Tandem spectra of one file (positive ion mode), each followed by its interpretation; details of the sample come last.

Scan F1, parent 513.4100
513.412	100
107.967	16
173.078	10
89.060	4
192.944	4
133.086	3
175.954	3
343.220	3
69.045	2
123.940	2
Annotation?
Low-mass fragments fit 89.060 C4H9O2+, 69.045 C3H5N2+. tR 19.3 min.

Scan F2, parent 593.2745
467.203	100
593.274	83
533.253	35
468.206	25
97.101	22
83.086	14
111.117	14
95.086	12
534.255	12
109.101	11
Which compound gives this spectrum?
Low-mass fragments fit 111.117 C8H15+, 109.101 C8H13+, 97.101 C7H13+, 95.086 C7H11+, 83.086 C6H11+. tR 19.4 min.

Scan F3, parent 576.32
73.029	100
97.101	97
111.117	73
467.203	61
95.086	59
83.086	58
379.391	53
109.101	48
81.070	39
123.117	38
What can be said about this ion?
Low-mass fragments fit 123.117 C9H15+, 111.117 C8H15+, 109.101 C8H13+, 97.101 C7H13+, 95.086 C7H11+, 83.086 C6H11+, 81.070 C6H9+, 73.029 C3H5O2+. tR 19.5 min.

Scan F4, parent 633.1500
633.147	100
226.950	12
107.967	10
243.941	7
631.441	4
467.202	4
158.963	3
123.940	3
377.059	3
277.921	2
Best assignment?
Unknown. tR 19.5 min.

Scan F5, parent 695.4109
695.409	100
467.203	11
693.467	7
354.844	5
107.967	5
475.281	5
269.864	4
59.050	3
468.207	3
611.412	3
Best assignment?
Low-mass fragments fit 59.050 C3H7O+. tR 19.5 min.

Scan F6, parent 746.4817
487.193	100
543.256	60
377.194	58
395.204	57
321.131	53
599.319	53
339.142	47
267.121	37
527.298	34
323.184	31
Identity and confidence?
Not annotated. tR 19.7 min.

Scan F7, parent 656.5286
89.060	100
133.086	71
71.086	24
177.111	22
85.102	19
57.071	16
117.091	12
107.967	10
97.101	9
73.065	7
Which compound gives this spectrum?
Low-mass fragments fit 97.101 C7H13+, 89.060 C4H9O2+, 85.102 C6H13+, 73.065 C4H9O+, 71.086 C5H11+, 57.071 C4H9+. tR 19.7 min.

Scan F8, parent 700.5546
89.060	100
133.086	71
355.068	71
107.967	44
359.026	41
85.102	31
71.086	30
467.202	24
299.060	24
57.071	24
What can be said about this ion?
Low-mass fragments fit 89.060 C4H9O2+, 85.102 C6H13+, 71.086 C5H11+, 57.071 C4H9+. tR 19.8 min.

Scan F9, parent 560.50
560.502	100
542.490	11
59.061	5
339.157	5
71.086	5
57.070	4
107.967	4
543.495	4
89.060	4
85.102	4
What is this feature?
Low-mass fragments fit 89.060 C4H9O2+, 85.102 C6H13+, 71.086 C5H11+, 59.061 C2H7N2+, 57.070 C4H9+. tR 19.9 min.

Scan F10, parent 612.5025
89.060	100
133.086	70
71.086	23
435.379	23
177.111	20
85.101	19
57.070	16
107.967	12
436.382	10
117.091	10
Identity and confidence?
Low-mass fragments fit 117.091 C6H13O2+, 89.060 C4H9O2+, 85.101 C6H13+, 71.086 C5H11+, 57.070 C4H9+. tR 19.9 min.

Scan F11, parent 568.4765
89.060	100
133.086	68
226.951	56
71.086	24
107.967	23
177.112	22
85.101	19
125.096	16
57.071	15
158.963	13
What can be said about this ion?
Low-mass fragments fit 89.060 C4H9O2+, 85.101 C6H13+, 71.086 C5H11+, 57.071 C4H9+. tR 20.0 min.

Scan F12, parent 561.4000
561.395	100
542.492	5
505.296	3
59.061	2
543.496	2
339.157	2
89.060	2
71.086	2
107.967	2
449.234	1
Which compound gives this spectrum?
Low-mass fragments fit 89.060 C4H9O2+, 71.086 C5H11+, 59.061 C2H7N2+. tR 20.2 min.

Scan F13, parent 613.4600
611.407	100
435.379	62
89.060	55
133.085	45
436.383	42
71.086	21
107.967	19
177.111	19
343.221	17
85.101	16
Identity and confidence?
Low-mass fragments fit 89.060 C4H9O2+, 85.101 C6H13+, 71.086 C5H11+. tR 20.2 min.

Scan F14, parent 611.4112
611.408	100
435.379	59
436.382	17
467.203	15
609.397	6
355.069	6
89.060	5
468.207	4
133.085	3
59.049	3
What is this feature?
Low-mass fragments fit 89.060 C4H9O2+, 59.049 C3H7O+. tR 20.3 min.

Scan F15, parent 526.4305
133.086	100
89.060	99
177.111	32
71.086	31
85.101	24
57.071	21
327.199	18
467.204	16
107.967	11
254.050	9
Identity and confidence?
Low-mass fragments fit 89.060 C4H9O2+, 85.101 C6H13+, 71.086 C5H11+, 57.071 C4H9+. tR 20.6 min.

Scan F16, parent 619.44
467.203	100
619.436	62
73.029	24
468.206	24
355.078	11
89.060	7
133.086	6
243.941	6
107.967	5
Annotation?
Low-mass fragments fit 89.060 C4H9O2+, 73.029 C3H5O2+. tR 20.7 min.

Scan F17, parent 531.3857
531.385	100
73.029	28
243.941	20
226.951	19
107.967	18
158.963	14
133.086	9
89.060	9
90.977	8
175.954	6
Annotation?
Low-mass fragments fit 89.060 C4H9O2+, 73.029 C3H5O2+. tR 20.8 min.

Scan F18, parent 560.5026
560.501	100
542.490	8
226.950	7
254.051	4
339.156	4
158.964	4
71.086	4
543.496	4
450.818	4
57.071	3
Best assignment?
Low-mass fragments fit 71.086 C5H11+, 57.071 C4H9+. tR 20.8 min.

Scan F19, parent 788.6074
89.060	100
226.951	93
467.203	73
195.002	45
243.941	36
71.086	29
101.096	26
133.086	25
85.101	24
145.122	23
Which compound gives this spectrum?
Low-mass fragments fit 89.060 C4H9O2+, 85.101 C6H13+, 71.086 C5H11+. tR 20.8 min.

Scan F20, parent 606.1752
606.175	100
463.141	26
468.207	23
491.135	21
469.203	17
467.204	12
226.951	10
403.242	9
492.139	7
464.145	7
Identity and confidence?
No annotation. tR 21.0 min.

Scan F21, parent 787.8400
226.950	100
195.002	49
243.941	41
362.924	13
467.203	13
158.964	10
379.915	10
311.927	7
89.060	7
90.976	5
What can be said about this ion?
Reads as salt cluster ion (C10H10NO23Na12+). Estimated probability 0.82. tR 21.0 min.

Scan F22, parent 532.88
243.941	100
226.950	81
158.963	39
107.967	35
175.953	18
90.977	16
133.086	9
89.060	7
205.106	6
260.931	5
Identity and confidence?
Likely inorganic or metal-containing ion. Estimated probability 0.80. tR 21.1 min.

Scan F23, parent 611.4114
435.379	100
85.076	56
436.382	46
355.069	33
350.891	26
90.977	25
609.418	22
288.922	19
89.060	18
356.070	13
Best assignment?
Low-mass fragments fit 89.060 C4H9O2+, 85.076 C4H9N2+. tR 21.4 min.

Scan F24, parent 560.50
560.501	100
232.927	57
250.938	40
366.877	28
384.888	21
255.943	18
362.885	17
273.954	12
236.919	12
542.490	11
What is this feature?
Likely inorganic or metal-containing ion. Estimated probability 0.80. tR 21.6 min.

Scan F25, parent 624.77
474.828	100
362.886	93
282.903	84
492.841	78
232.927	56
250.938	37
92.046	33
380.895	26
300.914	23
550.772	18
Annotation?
Likely inorganic or metal-containing ion. Estimated probability 0.65. tR 21.9 min.

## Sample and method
Organism: Nostoc punctiforme
Acquired on: Q Exactive
Preparation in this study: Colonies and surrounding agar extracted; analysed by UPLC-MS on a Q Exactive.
This injection: extract: colony and surrounding agar; genotype: pks2 knockout; strain: ATCC 29133 (PCC 73102)
Dataset: Nostoc punctiforme ATCC 29133
Accession: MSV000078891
